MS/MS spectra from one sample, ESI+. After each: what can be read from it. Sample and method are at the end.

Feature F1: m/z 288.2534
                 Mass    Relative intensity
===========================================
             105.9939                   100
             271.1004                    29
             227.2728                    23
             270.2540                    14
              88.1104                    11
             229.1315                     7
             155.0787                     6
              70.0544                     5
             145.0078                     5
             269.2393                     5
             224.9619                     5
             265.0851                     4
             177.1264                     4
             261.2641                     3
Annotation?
Best ion formula, uncertain: C16H34NO3+. This scan alone may not settle the call. Much of the strong signal is not assigned to this ion. Eluted at 53 s.

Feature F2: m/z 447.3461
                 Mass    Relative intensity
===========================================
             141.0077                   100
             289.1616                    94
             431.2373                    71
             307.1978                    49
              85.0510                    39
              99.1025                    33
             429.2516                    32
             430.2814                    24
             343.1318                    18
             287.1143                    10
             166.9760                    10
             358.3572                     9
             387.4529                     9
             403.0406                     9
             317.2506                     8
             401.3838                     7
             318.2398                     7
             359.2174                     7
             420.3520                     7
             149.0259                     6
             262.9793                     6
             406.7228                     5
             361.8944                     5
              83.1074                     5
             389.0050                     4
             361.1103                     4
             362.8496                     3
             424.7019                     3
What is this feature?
Best ion formula, uncertain: C28H47O4+. Much of the strong signal is not assigned to this ion. Eluted at 18 s.

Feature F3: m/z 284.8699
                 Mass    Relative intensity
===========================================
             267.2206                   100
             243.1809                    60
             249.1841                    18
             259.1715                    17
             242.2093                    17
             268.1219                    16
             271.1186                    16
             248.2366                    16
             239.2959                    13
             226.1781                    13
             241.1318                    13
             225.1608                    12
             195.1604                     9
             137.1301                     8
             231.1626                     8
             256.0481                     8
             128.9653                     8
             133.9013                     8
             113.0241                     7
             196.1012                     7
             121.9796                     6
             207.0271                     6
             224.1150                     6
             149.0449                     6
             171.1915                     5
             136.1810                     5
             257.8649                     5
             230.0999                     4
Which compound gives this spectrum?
Likely inorganic or metal-containing ion. This scan alone may not settle the call. Eluted at 35 s.

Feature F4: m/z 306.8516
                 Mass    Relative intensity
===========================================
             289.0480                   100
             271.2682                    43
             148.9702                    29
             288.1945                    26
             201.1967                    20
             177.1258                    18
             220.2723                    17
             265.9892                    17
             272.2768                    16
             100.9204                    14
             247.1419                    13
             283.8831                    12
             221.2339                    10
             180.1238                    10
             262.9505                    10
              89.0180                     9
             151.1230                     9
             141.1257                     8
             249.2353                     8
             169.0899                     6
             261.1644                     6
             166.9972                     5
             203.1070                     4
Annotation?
Likely inorganic or metal-containing ion. This scan alone may not settle the call. Eluted at 40 s.

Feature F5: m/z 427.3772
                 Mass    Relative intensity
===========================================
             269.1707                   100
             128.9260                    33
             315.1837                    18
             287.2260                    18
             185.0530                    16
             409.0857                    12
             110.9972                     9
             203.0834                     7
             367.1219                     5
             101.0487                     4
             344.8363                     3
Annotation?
Best ion formula, uncertain: C26H51O4+. This scan alone may not settle the call. Much of the strong signal is not assigned to this ion. Eluted at 43 s.

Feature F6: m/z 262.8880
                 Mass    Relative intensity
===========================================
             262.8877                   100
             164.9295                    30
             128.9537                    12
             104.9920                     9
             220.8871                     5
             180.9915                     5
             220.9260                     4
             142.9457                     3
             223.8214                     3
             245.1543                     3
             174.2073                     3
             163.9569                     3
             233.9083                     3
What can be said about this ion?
Likely inorganic or metal-containing ion. Eluted at 38 s.

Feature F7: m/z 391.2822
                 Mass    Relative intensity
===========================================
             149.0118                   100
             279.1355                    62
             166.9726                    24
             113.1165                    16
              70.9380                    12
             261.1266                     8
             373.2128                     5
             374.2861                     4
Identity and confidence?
Best ion formula, uncertain: C24H39O4+. This scan alone may not settle the call. Much of the strong signal is not assigned to this ion. Eluted at 2 s.

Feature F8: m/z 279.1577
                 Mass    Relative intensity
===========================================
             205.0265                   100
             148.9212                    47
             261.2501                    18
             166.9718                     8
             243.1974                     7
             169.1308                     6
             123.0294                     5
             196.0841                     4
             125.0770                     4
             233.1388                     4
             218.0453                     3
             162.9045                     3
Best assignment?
Ion formula C16H23O4+; adduct and structure open. This scan alone may not settle the call. Much of the strong signal is not assigned to this ion. Eluted at 6 s.

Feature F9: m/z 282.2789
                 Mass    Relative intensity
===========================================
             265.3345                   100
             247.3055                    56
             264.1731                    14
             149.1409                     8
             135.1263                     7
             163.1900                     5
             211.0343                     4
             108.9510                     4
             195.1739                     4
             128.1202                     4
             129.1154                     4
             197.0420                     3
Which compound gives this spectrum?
Ion formula C18H36NO+; adduct and structure open. This scan alone may not settle the call. Much of the strong signal is not assigned to this ion. Eluted at 37 s.

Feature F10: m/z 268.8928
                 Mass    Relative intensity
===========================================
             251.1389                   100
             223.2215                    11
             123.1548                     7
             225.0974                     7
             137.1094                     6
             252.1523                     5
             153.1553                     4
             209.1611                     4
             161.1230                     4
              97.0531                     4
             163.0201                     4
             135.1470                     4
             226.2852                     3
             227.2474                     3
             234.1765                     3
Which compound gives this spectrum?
Likely inorganic or metal-containing ion. This scan alone may not settle the call. Eluted at 43 s.

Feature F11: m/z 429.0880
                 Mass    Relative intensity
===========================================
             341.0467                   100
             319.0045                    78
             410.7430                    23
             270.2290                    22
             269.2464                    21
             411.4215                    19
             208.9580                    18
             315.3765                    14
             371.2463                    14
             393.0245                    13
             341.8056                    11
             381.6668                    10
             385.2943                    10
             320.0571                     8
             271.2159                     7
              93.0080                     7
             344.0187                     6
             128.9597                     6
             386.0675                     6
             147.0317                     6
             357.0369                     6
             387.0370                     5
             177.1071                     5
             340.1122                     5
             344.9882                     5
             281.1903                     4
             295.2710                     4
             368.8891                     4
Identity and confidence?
Likely siloxane background ion. This scan alone may not settle the call. Eluted at 51 s.

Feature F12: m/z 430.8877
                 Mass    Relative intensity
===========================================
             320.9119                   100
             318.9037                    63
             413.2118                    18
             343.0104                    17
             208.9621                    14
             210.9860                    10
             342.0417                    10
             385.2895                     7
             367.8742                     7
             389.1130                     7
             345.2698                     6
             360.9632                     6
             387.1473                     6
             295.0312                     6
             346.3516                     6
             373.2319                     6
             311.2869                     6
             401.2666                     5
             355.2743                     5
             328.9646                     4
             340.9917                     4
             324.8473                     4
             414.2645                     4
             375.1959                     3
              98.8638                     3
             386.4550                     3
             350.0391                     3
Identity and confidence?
Likely inorganic or metal-containing ion. This scan alone may not settle the call. Eluted at 14 s.

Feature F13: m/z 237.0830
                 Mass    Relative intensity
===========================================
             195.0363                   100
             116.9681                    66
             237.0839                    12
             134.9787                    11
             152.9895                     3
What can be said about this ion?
Reads as calcium adduct ion (CaC8H21O3S+). Eluted at 30 s.

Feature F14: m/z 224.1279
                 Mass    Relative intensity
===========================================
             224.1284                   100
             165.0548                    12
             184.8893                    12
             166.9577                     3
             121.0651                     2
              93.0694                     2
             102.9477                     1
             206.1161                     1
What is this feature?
Best ion formula, uncertain: C12H18NO3+. This spectrum alone may not be enough to confirm it. Eluted at 19 s.
Peaks:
93.0694 C7H9+ (loss of C5H9NO3)
121.0651 C8H9O+ (loss of C4H9NO2)
165.0548 C9H9O3+ (loss of C3H9N)
224.1284 C12H18NO3+ (precursor)

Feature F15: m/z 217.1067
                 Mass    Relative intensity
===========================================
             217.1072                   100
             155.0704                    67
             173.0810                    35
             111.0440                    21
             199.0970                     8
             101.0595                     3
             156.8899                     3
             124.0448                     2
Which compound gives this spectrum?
Best ion formula, uncertain: C10H17O5+. This spectrum alone may not be enough to confirm it. Eluted at 25 s.
Possible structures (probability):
bis(2-hydroxyethyl) hexanedioate, O=C(CCCCC(=O)OCCO)OCCO as [M+H-H2O]+ (0.09)
Lactone G (AA-DEG), O=C1CCCCC(=O)OCCOCCO1 as [M+H]+ (0.09)
6-[2-(2-hydroxyethoxy)ethoxy]-6-oxohexanoic acid, O=C(O)CCCCC(=O)OCCOCCO as [M+H-H2O]+ (0.06)
not listed (0.76)
Peaks:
101.0595 C5H9O2+ (loss of C5H8O3)
111.0440 C6H7O2+ (loss of C4H10O3)
155.0704 C8H11O3+ (loss of C2H6O2)
173.0810 C8H13O4+ (loss of C2H4O)
199.0970 C10H15O4+ (loss of H2O)
217.1072 C10H17O5+ (precursor)

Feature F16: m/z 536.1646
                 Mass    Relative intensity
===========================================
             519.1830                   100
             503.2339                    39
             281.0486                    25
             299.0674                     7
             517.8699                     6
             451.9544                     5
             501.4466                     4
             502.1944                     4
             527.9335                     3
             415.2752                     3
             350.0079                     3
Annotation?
Likely siloxane background ion. This scan alone may not settle the call. Eluted at 34 s.

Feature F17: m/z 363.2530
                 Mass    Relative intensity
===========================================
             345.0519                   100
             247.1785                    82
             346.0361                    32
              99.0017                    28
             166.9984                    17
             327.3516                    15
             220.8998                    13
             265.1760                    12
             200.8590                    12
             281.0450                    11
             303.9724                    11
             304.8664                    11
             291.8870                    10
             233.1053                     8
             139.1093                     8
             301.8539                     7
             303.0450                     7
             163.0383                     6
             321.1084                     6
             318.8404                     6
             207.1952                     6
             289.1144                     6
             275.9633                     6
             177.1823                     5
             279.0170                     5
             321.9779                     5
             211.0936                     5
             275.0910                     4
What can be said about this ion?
Best ion formula, uncertain: C22H35O4+. This scan alone may not settle the call. Much of the strong signal is not assigned to this ion. Eluted at 48 s.

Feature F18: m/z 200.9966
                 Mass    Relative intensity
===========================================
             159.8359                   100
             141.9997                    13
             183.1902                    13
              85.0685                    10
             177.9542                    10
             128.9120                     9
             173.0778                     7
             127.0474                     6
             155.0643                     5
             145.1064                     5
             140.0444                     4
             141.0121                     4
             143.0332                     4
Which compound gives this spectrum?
Likely inorganic or metal-containing ion. This scan alone may not settle the call. Eluted at 47 s.

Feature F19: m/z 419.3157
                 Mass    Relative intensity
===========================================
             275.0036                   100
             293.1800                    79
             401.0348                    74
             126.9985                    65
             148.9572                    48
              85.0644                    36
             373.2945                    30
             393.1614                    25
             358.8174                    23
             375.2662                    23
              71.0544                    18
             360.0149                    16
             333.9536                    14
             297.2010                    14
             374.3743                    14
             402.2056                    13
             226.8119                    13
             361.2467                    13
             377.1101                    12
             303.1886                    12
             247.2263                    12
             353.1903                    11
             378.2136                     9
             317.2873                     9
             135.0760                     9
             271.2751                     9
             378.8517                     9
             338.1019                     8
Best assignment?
Best ion formula, uncertain: C26H43O4+. This scan alone may not settle the call. Much of the strong signal is not assigned to this ion. Eluted at 45 s.

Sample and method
Organism or sample type: Homo sapiens
Acquired on: LTQ Orbitrap Velos
Sample metadata: treatment: MERS-CoV delta16 mutant infection; time: 12 hours; material: Calu-3 2B4 cells; method: lipidomics, positive mode
Study: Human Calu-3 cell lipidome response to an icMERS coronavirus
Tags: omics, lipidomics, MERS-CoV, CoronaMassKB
